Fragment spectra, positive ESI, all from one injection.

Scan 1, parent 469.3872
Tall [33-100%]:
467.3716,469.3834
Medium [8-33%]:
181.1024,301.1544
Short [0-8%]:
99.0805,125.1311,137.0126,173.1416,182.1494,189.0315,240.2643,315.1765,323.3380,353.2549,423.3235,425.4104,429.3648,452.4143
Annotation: Best ion formula, uncertain: C26H54NaO5+. Another ion of the same compound would help confirm this. tR 507 s.

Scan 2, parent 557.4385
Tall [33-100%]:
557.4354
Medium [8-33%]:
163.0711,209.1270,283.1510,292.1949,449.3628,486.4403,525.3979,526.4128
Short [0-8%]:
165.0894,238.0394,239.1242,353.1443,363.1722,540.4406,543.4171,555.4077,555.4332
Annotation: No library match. No formula scored well. tR 509 s.

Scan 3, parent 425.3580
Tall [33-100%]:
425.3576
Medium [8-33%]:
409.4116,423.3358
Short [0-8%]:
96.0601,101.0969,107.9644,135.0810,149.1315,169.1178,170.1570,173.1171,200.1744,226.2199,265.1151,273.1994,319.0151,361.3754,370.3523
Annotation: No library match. No formula scored well. Small ions: 135.0810 C9H11O+, 101.0969 C6H13O+. tR 510 s.

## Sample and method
Sample origin: Homo sapiens
Instrument: maXis
Study design: Saliva from children with severe dental caries and caries-free children was profiled by untargeted LC-MS/MS to check whether small-molecule profiles differ with oral health status. The results were compared with biosynthetic gene clusters predicted from oral metagenomes.
Sample: material: saliva; clinical group: healthy, caries free; dentition stage: Mixed; extract: methanol-water (4:1); method: C18 reverse phase, ESI positive, maXis
Data set: Children Saliva
Tags: Saliva Childhood Caries Health
